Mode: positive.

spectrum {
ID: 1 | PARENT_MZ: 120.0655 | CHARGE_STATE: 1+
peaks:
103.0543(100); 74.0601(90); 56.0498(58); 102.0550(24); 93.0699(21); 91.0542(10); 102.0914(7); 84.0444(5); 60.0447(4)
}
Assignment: Likely formula C4H9NO3 ([M+H]+, ion C4H10NO3+). Eluted at 217 s.
Fragment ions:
102.0550 = C4H8NO2+ (loss of H2O)
84.0444 = C4H6NO+ (loss of 2 H2O)
74.0601 = C3H8NO+ (loss of CH2O2)
60.0447 = C2H6NO+ (loss of C2H4O2)
56.0498 = C3H6N+ (loss of CH2O2 + H2O)
Structure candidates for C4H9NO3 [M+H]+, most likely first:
threonine, CC(O)C(N)C(=O)O 0.44
O=C(O)CNCCO 0.07
other 0.49

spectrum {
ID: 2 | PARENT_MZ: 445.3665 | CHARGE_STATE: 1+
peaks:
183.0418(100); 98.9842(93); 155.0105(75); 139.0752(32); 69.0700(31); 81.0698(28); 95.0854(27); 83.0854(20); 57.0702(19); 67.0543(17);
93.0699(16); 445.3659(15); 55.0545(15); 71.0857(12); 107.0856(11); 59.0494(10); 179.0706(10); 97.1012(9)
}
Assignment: The ion is C29H49O3+. A better scan would help confirm this. Eluted at 223 s.

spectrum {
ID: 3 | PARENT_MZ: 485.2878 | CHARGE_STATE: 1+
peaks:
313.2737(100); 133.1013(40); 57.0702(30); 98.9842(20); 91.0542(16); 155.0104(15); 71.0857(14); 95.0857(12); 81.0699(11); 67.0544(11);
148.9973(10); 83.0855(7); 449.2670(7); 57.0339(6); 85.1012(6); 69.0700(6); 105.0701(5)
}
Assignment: A weak lead: LPG 16:0, C22H45O9P, [M+H]+. Eluted at 223 s.
Fragment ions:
449.2670 = C22H42O7P+ (loss of 2 H2O)
313.2737 = C19H37O3+
155.0104 = C3H8O5P+
133.1013 = C10H13+
105.0701 = C8H9+
98.9842 = H4O4P+
95.0857 = C7H11+
91.0542 = C7H7+
85.1012 = C6H13+
83.0855 = C6H11+
81.0699 = C6H9+
71.0857 = C5H11+
69.0700 = C5H9+
67.0544 = C5H7+
57.0702 = C4H9+
57.0339 = C3H5O+

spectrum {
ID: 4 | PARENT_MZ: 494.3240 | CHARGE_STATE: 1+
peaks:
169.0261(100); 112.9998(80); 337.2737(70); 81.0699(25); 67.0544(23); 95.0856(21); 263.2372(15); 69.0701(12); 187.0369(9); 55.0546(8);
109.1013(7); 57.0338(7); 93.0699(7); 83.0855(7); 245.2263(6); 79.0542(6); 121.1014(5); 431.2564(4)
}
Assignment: Likely formula C24H45O7P ([M+NH4]+, ion C24H49NO7P+). Eluted at 227 s.
Fragment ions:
431.2564 = C22H40O6P+ (loss of C2H9NO)
337.2737 = C21H37O3+
263.2372 = C18H31O+
245.2263 = C18H29+
187.0369 = C4H12O6P+
169.0261 = C4H10O5P+
121.1014 = C9H13+
112.9998 = CH6O4P+
109.1013 = C8H13+
95.0856 = C7H11+
93.0699 = C7H9+
83.0855 = C6H11+
81.0699 = C6H9+
79.0542 = C6H7+
69.0701 = C5H9+
67.0544 = C5H7+
57.0338 = C3H5O+
55.0546 = C4H7+

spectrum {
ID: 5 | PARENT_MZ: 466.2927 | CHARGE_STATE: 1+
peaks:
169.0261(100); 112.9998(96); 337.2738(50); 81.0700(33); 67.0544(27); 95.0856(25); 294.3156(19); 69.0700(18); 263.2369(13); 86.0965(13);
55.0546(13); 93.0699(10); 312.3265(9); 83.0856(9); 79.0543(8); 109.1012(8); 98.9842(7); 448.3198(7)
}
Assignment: Tentatively CCCCCC=CCC=CCCCCCCCC(=O)OCC(O)COP(=O)(O)OC or a related isomer (C22H41O7P, [M+NH4]+). Eluted at 230 s.
Fragment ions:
337.2738 = C21H37O3+
312.3265 = C20H42NO+
294.3156 = C20H40N+
263.2369 = C18H31O+
169.0261 = C4H10O5P+
112.9998 = CH6O4P+
109.1012 = C8H13+
98.9842 = H4O4P+
95.0856 = C7H11+
93.0699 = C7H9+
83.0856 = C6H11+
81.0700 = C6H9+
79.0543 = C6H7+
69.0700 = C5H9+
67.0544 = C5H7+
55.0546 = C4H7+
Structure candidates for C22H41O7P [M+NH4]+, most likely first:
CCCCCC=CCC=CCCCCCCCC(=O)OCC(O)COP(=O)(O)OC 0.58
other 0.42

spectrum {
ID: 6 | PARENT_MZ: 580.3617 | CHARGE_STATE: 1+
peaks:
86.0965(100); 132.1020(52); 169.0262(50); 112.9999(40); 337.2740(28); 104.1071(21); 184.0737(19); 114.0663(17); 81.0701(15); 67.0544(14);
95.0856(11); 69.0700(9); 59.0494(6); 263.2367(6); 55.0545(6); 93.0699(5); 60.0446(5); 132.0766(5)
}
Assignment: Likely formula C28H54NO9P ([M+H]+, ion C28H55NO9P+). A better scan would help confirm this. Eluted at 234 s.
Fragment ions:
337.2740 = C21H37O3+
263.2367 = C18H31O+
184.0737 = C5H15NO4P+
169.0262 = C4H10O5P+
132.1020 = C6H14NO2+
112.9999 = CH6O4P+
104.1071 = C5H14NO+
95.0856 = C7H11+
93.0699 = C7H9+
86.0965 = C5H12N+
81.0701 = C6H9+
69.0700 = C5H9+
67.0544 = C5H7+
60.0446 = C2H6NO+
59.0494 = C3H7O+
55.0545 = C4H7+

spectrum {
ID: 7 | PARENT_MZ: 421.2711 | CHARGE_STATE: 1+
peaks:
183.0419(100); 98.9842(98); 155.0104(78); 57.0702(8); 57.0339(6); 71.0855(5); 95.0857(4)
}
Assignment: Ion formula probably C21H42O6P+. Eluted at 243 s.
Fragment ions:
183.0419 = C5H12O5P+
155.0104 = C3H8O5P+
98.9842 = H4O4P+
95.0857 = C7H11+
71.0855 = C5H11+
57.0702 = C4H9+
57.0339 = C3H5O+

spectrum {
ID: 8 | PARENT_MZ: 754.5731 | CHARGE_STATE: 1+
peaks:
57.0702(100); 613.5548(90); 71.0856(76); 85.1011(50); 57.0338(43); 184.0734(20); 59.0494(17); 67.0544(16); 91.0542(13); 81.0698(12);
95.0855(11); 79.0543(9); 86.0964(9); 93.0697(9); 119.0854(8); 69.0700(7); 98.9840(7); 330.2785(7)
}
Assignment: Ion formula probably C43H81NO7P+. Eluted at 251 s.
Fragment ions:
613.5548 = C41H73O3+
330.2785 = C22H36NO+
184.0734 = C5H15NO4P+
119.0854 = C9H11+
98.9840 = H4O4P+
95.0855 = C7H11+
93.0697 = C7H9+
91.0542 = C7H7+
86.0964 = C5H12N+
85.1011 = C6H13+
81.0698 = C6H9+
79.0543 = C6H7+
71.0856 = C5H11+
69.0700 = C5H9+
67.0544 = C5H7+
59.0494 = C3H7O+
57.0702 = C4H9+
57.0338 = C3H5O+

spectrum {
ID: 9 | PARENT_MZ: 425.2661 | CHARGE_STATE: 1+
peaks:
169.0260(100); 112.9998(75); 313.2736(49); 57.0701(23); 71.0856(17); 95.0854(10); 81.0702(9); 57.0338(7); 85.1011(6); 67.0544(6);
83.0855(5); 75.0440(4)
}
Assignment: Tentatively CCCCCCCCCCCCCCCC(=O)OCC(O)COP(=O)(O)OC or a related isomer (C20H41O7P, [M+H]+). Eluted at 254 s.
Fragment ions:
313.2736 = C19H37O3+
169.0260 = C4H10O5P+
112.9998 = CH6O4P+
95.0854 = C7H11+
85.1011 = C6H13+
83.0855 = C6H11+
81.0702 = C6H9+
75.0440 = C3H7O2+
71.0856 = C5H11+
67.0544 = C5H7+
57.0701 = C4H9+
57.0338 = C3H5O+
Structure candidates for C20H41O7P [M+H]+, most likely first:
CCCCCCCCCCCCCCCC(=O)OCC(O)COP(=O)(O)OC 0.68
CCCCCCCCCCCCCCCC(=O)OC(CO)COP(=O)(O)OC (in silico) 0.03
other 0.29

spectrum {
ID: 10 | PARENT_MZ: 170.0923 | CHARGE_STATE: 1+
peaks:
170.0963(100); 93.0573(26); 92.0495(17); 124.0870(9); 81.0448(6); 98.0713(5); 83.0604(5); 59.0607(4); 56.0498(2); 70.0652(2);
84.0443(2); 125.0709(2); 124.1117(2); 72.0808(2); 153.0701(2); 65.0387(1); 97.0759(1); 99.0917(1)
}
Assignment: Losses from the precursor: CH2O2 to 124.0870. Candidate ion formulas, none certain: C7H12N3O2+ (93% of fragment height). If right, neutral C7H11N3O2, [M+H]+. If C7H12N3O2+: assigned ions: 125.0709 C6H9N2O+, 124.0870 C6H10N3+, 99.0917 C5H11N2+, 98.0713 C4H8N3+, 97.0759 C5H9N2+, 92.0495 C6H6N+, 84.0443 C4H6NO+, 83.0604 C4H7N2+, 81.0448 C4H5N2+, 72.0808 C4H10N+, 70.0652 C4H8N+, 65.0387 C5H5+, 59.0607 C2H7N2+, 56.0498 C3H6N+. Eluted at 255 s.

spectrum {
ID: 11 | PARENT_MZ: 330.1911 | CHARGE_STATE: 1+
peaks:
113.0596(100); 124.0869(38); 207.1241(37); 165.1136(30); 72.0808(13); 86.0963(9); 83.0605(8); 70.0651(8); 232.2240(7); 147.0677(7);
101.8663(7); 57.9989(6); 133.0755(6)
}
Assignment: Small ions: 165.1136 C8H13N4+, 133.0755 C8H9N2+, 124.0869 C6H10N3+, 113.0596 C6H9O2+, 86.0963 C5H12N+, 83.0605 C4H7N2+, 72.0808 C4H10N+, 70.0651 C4H8N+. Eluted at 268 s.

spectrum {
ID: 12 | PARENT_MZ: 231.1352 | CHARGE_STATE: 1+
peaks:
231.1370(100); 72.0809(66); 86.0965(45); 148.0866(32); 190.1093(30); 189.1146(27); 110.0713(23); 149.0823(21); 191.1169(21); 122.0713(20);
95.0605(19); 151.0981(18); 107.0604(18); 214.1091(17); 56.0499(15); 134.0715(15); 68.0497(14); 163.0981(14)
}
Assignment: Losses from the precursor: NH3 to 214.1091. Candidate ion formulas, none certain: C11H15N6+ (94% of fragment height). If C11H15N6+: fragment formulas: 214.1091 C11H12N5+, 190.1093 C9H12N5+, 163.0981 C8H11N4+, 151.0981 C7H11N4+, 149.0823 C7H9N4+, 148.0866 C8H10N3+, 134.0715 C7H8N3+, 122.0713 C6H8N3+, 110.0713 C5H8N3+, 107.0604 C6H7N2+, 95.0605 C5H7N2+, 86.0965 C5H12N+, 72.0809 C4H10N+, 68.0497 C4H6N+, 56.0499 C3H6N+. Eluted at 269 s.

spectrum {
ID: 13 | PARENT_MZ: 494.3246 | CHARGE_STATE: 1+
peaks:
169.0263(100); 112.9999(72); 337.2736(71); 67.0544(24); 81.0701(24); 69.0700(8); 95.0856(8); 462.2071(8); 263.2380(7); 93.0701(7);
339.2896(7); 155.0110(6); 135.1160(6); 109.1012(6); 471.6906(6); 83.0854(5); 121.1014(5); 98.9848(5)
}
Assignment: Likely formula C24H45O7P ([M+NH4]+, ion C24H49NO7P+). Eluted at 279 s.
Fragment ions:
339.2896 = C21H39O3+
337.2736 = C21H37O3+
263.2380 = C18H31O+
169.0263 = C4H10O5P+
155.0110 = C3H8O5P+
135.1160 = C10H15+
121.1014 = C9H13+
112.9999 = CH6O4P+
109.1012 = C8H13+
98.9848 = H4O4P+
95.0856 = C7H11+
93.0701 = C7H9+
83.0854 = C6H11+
81.0701 = C6H9+
69.0700 = C5H9+
67.0544 = C5H7+

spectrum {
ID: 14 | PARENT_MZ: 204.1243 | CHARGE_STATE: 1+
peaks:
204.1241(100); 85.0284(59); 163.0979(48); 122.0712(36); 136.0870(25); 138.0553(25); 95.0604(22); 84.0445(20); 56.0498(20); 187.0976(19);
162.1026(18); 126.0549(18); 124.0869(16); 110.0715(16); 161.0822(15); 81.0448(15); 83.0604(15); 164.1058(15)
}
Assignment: Ion formula probably C10H14N5+. Eluted at 280 s.
Fragment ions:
204.1241 = C10H14N5+ precursor
187.0976 = C10H11N4+ (loss of NH3)
164.1058 = C8H12N4+•
163.0979 = C8H11N4+ (loss of C2H3N)
162.1026 = C9H12N3+ (loss of CH2N2)
161.0822 = C8H9N4+ (loss of C2H5N)
136.0870 = C7H10N3+ (loss of C3H4N2)
124.0869 = C6H10N3+ (loss of C4H4N2)
122.0712 = C6H8N3+ (loss of C4H6N2)
110.0715 = C5H8N3+ (loss of C5H6N2)
95.0604 = C5H7N2+
83.0604 = C4H7N2+
81.0448 = C4H5N2+
56.0498 = C3H6N+

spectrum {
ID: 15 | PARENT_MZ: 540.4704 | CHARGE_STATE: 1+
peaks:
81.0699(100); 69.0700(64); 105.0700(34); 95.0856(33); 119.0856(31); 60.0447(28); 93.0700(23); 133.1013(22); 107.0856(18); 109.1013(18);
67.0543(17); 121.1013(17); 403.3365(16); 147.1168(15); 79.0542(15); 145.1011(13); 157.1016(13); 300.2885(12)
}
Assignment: Small ions: 157.1016 C12H13+, 147.1168 C11H15+, 145.1011 C11H13+, 133.1013 C10H13+, 121.1013 C9H13+, 119.0856 C9H11+, 109.1013 C8H13+, 107.0856 C8H11+, 105.0700 C8H9+, 95.0856 C7H11+, 93.0700 C7H9+, 81.0699 C6H9+, 79.0542 C6H7+, 69.0700 C5H9+, 67.0543 C5H7+, 60.0447 C2H6NO+. Eluted at 286 s.

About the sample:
Species: Mus musculus
MS platform: Q Exactive
Run details: time: 89 days post infection; health: Chagas disease; setting: jejunum; treatment: Trypanosoma cruzi infection; distance from anus: 35 cm; method: C8 reverse phase, positive mode, Q Exactive ddMS2; material: small intestine tissue
Title: Mice GIMap Small-Intestine Positive
